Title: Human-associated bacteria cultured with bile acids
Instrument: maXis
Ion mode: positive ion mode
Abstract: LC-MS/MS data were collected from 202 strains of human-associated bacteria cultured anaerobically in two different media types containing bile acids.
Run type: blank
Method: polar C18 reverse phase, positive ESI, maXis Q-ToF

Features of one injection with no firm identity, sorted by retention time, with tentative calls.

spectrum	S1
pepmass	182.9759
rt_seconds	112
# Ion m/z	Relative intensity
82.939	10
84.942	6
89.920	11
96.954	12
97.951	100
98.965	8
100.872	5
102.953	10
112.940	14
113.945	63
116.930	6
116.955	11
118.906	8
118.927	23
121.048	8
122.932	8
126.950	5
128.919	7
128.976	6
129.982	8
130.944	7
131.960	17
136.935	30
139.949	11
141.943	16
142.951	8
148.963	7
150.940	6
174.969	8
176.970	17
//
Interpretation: Reads as inorganic or metal-containing ion. (p = 0.65)

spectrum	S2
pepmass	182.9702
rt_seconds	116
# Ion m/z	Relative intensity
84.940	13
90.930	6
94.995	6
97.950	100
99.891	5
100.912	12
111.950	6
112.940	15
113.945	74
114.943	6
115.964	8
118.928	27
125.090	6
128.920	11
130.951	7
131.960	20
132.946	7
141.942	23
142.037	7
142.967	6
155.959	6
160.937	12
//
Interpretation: Reads as inorganic or metal-containing ion. (p = 0.65)

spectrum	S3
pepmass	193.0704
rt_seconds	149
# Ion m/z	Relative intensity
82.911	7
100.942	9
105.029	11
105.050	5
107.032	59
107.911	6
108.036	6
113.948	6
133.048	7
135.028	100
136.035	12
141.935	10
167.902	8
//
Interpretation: Best ion formula, uncertain: C7H13O6+. This scan alone may not settle the call. (p = 0.82)

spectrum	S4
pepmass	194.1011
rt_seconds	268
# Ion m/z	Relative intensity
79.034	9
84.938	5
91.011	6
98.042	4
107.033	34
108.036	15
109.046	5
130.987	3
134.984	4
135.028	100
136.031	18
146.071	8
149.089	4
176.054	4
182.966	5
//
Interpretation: Losses from the precursor: C3H9N to 135.028. No confident formula. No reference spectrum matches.

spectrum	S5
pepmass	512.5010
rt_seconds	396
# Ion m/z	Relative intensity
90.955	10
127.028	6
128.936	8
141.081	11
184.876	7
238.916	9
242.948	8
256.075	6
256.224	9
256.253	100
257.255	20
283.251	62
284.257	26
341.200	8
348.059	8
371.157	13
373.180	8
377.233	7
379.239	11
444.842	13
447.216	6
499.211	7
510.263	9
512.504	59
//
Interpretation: Best ion formula, uncertain: C32H66NO3+. This scan alone may not settle the call. Much of the strong signal is not assigned to this ion.

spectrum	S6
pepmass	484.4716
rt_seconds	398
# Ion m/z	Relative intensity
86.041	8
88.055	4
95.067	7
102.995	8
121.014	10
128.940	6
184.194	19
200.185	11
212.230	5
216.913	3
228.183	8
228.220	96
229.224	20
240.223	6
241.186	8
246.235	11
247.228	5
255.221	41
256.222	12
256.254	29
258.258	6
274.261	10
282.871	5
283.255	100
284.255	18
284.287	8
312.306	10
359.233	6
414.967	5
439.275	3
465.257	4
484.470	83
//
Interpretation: Best ion formula, uncertain: C30H62NO3+. This scan alone may not settle the call. Much of the strong signal is not assigned to this ion.

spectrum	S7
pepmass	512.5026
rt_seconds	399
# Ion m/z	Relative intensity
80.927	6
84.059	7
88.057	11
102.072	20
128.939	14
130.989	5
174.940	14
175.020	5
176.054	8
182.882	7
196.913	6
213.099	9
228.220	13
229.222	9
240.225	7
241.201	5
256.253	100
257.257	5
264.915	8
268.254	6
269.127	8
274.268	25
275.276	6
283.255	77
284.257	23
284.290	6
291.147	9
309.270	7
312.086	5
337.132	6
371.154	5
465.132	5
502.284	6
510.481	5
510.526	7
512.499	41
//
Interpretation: Best ion formula, uncertain: C32H66NO3+. This scan alone may not settle the call. Much of the strong signal is not assigned to this ion.

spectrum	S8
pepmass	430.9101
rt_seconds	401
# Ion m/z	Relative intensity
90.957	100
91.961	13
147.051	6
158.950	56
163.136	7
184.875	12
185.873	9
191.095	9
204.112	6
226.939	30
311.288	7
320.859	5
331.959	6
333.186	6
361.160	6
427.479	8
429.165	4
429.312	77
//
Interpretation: Reads as inorganic or metal-containing ion. (p = 0.80)

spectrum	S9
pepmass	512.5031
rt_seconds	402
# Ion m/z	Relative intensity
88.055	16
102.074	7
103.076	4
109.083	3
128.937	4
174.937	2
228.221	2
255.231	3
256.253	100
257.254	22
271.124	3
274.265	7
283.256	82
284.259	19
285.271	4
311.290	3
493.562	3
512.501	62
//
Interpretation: Best ion formula, uncertain: C32H66NO3+. This scan alone may not settle the call. Much of the strong signal is not assigned to this ion.

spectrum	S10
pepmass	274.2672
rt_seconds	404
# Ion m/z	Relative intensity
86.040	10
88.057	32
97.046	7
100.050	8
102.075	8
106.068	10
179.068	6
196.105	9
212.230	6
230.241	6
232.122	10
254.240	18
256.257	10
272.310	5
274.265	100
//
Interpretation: Losses from the precursor: H2O to 256.257. No confident formula. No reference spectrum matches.

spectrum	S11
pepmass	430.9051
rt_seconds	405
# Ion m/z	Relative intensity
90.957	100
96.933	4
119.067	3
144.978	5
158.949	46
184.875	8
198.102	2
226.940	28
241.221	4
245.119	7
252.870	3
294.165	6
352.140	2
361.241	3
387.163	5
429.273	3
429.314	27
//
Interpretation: Reads as inorganic or metal-containing ion. (p = 0.80)

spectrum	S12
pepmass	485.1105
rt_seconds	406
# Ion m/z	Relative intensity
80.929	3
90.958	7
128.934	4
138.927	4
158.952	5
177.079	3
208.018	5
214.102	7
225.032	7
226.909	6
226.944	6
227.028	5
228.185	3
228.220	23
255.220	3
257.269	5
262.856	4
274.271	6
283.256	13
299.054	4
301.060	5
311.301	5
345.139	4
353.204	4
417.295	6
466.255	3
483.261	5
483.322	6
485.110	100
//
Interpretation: Best ion formula, uncertain: C23H21F3N2NaO3S+. Another ion of the same compound would help confirm this.

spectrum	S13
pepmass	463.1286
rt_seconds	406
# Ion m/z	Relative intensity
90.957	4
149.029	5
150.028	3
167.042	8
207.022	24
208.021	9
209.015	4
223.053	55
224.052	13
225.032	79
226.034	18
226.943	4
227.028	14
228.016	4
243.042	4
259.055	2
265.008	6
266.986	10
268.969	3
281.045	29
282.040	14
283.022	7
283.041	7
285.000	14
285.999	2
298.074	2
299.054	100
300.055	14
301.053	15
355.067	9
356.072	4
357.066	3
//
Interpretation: Best ion formula, uncertain: C23H22F3N2O3S+. This scan alone may not settle the call. (p = 0.81)

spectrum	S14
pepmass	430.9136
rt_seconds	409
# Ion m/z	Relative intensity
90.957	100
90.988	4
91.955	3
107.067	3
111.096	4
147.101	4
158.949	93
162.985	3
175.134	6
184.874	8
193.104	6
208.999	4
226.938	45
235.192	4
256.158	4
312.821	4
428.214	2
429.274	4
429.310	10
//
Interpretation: Reads as inorganic or metal-containing ion. (p = 0.80)

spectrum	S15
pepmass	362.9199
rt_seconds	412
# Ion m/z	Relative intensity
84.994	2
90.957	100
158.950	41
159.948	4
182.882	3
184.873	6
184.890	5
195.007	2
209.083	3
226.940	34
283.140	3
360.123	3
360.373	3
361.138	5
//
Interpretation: Reads as inorganic or metal-containing ion. This scan alone may not settle the call. (p = 0.57)

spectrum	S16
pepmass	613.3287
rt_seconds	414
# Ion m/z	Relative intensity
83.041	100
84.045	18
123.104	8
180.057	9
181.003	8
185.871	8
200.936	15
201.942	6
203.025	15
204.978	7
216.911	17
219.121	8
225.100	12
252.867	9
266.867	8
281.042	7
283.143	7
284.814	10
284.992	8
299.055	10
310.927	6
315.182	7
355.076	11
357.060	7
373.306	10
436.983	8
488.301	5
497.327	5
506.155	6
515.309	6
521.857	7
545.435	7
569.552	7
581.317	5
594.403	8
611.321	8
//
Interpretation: Best ion formula, uncertain: C34H37N12+. This scan alone may not settle the call. Much of the strong signal is not assigned to this ion.
